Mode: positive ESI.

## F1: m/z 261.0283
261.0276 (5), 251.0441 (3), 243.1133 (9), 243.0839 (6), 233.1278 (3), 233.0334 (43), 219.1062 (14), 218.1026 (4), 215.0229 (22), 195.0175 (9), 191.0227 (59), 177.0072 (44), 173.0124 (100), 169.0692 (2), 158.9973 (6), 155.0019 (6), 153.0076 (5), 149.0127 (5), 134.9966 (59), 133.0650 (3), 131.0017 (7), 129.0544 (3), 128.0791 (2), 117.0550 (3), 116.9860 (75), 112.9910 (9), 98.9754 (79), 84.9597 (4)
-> Likely calcium adduct ion: CaC8H13O7+. (p = 0.82). Retention time: 2.6 min.

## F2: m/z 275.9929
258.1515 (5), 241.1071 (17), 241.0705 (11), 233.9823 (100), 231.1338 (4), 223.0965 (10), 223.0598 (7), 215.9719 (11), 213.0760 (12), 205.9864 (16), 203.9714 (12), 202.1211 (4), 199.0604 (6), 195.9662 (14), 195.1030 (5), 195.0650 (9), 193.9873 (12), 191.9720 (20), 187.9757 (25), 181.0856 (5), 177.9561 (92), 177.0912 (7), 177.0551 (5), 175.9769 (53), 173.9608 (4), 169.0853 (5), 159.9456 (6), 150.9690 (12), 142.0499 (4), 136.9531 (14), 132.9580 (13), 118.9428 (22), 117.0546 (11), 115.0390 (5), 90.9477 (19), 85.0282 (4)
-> Likely inorganic or metal-containing ion. (p = 0.80). Retention time: 2.7 min.

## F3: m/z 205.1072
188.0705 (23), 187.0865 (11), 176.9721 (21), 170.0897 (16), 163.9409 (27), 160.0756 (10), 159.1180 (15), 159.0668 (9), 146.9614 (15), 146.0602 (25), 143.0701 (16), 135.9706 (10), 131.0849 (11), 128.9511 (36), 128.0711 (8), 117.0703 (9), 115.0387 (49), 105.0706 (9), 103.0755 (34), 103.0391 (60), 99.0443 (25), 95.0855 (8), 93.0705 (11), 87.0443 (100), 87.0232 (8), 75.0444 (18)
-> Tentative composition C9H17O5+. (p = 0.81). Retention time: 2.7 min.
Candidates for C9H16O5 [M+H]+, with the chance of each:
- ethyl 2-(2-ethoxy-2-oxoethoxy)propanoate, CCOC(=O)COC(C)C(=O)OCC: 10%
- diethyl 2-ethoxymalonate, CCOC(=O)C(OCC)C(=O)OCC: 5%
- none of these: 85%
Assigned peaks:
- 143.0701: C7H11O3+
- 115.0387: C5H7O3+
- 105.0706: C8H9+
- 103.0755: C5H11O2+
- 103.0391: C4H7O3+
- 99.0443: C5H7O2+
- 95.0855: C7H11+
- 93.0705: C7H9+
- 87.0443: C4H7O2+
- 75.0444: C3H7O2+

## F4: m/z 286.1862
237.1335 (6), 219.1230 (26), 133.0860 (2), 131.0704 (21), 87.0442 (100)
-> Ion C11H28NO7+, likely [M+NH4]+ of C11H24O7; structure open. (p = 0.71). Retention time: 2.8 min.
Candidates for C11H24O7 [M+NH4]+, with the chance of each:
- COC(O)COCCOCCOCCOCCO: 15%
- none of these: 85%
Assigned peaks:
- 237.1335: C10H21O6+
- 219.1230: C10H19O5+
- 131.0704: C6H11O3+
- 87.0442: C4H7O2+

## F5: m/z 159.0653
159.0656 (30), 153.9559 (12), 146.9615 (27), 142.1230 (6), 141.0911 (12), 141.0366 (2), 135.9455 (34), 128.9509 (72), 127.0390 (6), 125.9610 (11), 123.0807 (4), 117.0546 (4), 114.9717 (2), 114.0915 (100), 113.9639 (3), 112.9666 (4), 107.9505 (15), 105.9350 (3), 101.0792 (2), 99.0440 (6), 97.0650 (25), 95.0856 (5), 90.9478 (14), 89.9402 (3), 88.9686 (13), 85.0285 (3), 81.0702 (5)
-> Tentative composition C7H11O4+. A better scan would help confirm this. Much of the strong signal is not assigned to this ion. Retention time: 2.8 min.

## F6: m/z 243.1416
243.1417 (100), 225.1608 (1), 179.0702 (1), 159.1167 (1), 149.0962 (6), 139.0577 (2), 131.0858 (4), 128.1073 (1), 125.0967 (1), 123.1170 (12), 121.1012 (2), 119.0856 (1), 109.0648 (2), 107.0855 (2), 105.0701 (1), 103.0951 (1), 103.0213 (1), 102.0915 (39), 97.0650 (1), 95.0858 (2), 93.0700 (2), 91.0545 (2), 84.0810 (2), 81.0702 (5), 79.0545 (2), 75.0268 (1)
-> By mass alone: 123.1170 C9H15+, 107.0855 C8H11+, 102.0915 C5H12NO+, 95.0858 C7H11+, 93.0700 C7H9+, 81.0702 C6H9+, 79.0545 C6H7+. No formula scored well. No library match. Retention time: 2.8 min.

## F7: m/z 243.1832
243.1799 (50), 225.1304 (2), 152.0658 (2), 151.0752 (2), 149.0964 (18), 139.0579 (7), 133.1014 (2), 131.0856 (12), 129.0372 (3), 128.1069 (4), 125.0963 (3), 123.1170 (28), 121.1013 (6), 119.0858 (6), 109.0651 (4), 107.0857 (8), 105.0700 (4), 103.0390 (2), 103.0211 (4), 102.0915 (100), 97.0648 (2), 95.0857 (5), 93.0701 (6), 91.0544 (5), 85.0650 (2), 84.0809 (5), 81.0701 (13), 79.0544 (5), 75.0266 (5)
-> By mass alone: 123.1170 C9H15+, 121.1013 C9H13+, 119.0858 C9H11+, 107.0857 C8H11+, 102.0915 C5H12NO+, 95.0857 C7H11+, 93.0701 C7H9+, 91.0544 C7H7+, 81.0701 C6H9+. No formula scored well. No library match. Retention time: 2.8 min.

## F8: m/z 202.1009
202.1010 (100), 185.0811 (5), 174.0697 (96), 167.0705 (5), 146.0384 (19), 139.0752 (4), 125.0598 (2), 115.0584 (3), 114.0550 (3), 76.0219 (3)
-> Ion C8H16N3OS+, likely [M+H]+ of C8H15N3OS; structure open. A better scan would help confirm this. (p = 0.76). Retention time: 2.8 min.
Assigned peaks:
- 202.1010: precursor
- 174.0697: C6H12N3OS+
- 146.0384: C4H8N3OS+

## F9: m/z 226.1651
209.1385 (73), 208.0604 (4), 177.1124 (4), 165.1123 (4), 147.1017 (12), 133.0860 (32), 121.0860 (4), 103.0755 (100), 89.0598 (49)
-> [M+NH4]+ of C9H20O5, probably COCCOCCOCCOCCO. Likely class: Organooxygen compounds. (p = 0.81). Retention time: 2.9 min.
Candidates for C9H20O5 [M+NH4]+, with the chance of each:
- COCCOCCOCCOCCO: 81%
- none of these: 19%
Assigned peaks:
- 209.1385: C9H21O5+
- 165.1123: C7H17O4+
- 147.1017: C7H15O3+ (piece *CCOCCOCCOC)
- 133.0860: C6H13O3+
- 103.0755: C5H11O2+ (piece *CCOCCOC)
- 89.0598: C4H9O2+

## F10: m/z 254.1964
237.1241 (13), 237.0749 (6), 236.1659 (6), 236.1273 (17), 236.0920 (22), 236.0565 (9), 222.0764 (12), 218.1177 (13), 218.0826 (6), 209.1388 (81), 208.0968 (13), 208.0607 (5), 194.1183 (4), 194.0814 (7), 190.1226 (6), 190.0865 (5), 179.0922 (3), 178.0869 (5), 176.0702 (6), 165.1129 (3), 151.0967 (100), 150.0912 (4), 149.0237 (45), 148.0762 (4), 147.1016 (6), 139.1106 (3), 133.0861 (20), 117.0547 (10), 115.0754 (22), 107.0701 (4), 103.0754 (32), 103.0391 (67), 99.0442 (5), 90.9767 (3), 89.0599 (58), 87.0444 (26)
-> Ion C11H28NO5+, likely [M+NH4]+ of C11H24O5; structure open. (p = 0.90). Retention time: 2.9 min.
Assigned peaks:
- 209.1388: C9H21O5+
- 151.0967: C6H15O4+
- 133.0861: C6H13O3+
- 117.0547: C5H9O3+
- 115.0754: C6H11O2+
- 103.0754: C5H11O2+
- 103.0391: C4H7O3+
- 99.0442: C5H7O2+
- 89.0599: C4H9O2+
- 87.0444: C4H7O2+

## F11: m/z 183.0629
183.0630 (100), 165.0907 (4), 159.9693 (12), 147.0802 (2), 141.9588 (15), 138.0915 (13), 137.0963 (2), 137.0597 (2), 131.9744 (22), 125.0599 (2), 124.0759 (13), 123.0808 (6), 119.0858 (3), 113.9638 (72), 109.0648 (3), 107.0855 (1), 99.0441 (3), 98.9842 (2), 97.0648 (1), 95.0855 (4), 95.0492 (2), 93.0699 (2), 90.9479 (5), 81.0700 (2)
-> Tentative composition C7H12NaO4+. A better scan would help confirm this. Much of the strong signal is not assigned to this ion. Retention time: 2.9 min.

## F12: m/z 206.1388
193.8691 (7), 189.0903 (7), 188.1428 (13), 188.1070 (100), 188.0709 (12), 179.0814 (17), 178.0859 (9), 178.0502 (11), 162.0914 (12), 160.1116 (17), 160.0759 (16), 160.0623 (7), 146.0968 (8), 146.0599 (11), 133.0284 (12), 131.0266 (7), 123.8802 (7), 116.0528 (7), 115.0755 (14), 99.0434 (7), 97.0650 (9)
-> Tentative composition C9H20NO4+. A better scan would help confirm this. Retention time: 2.9 min.

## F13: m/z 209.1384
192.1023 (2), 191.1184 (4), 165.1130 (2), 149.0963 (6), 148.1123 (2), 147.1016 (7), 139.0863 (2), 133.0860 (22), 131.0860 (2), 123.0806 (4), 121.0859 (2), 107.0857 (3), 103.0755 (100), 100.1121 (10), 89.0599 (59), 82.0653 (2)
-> [M+H]+ of C9H20O5, probably COCCOCCOCCOCCO. Likely class: Organooxygen compounds. (p = 0.81). Retention time: 2.9 min.
Candidates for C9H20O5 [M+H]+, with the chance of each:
- COCCOCCOCCOCCO: 81%
- none of these: 19%
Assigned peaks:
- 147.1016: C7H15O3+ (piece *CCOCCOCCOC)
- 133.0860: C6H13O3+
- 103.0755: C5H11O2+ (piece *CCOCCOC)
- 89.0599: C4H9O2+

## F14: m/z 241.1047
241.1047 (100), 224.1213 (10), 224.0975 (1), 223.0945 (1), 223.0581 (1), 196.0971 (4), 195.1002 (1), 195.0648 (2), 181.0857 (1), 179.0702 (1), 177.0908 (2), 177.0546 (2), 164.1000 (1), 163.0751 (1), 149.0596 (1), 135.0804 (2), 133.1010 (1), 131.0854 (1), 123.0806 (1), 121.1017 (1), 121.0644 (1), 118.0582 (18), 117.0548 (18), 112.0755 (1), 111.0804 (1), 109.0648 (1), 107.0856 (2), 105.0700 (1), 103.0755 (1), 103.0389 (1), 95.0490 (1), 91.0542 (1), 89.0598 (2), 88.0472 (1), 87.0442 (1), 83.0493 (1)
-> By mass alone: 131.0854 C10H11+, 117.0548 C5H9O3+, 111.0804 C7H11O+, 105.0700 C8H9+, 103.0755 C5H11O2+, 103.0389 C4H7O3+, 91.0542 C7H7+, 89.0598 C4H9O2+, 87.0442 C4H7O2+, 83.0493 C5H7O+. No formula scored well. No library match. Retention time: 2.9 min.

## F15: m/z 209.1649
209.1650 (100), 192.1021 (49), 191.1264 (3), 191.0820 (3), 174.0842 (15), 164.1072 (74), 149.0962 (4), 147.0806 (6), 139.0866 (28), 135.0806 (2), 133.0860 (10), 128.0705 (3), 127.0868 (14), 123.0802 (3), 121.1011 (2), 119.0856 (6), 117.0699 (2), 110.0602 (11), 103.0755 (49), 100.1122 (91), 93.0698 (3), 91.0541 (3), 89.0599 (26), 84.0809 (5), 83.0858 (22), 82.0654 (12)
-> Tentative composition C12H21N2O+. (p = 0.52). Retention time: 3.0 min.
Assigned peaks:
- 209.1650: precursor
- 164.1072: C10H14NO+
- 149.0962: C10H13O+
- 139.0866: C7H11N2O+
- 127.0868: C6H11N2O+
- 119.0856: C9H11+
- 110.0602: C6H8NO+
- 100.1122: C6H14N+
- 84.0809: C5H10N+
- 83.0858: C6H11+
- 82.0654: C5H8N+

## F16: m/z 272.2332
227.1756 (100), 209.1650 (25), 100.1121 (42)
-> Tentative composition C14H30N3O2+. A better scan would help confirm this. (p = 0.70). Retention time: 3.0 min.
Assigned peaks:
- 227.1756: C12H23N2O2+
- 209.1650: C12H21N2O+
- 100.1121: C6H14N+

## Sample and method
Source given for the study: environmental samples
Acquired on: Q Exactive
Material: reef water dissolved organic matter
Setting: coral reef
Study: Moorea2021 Diel PearlJam Recharge
Tags: Coral reefs, DOM
MassIVE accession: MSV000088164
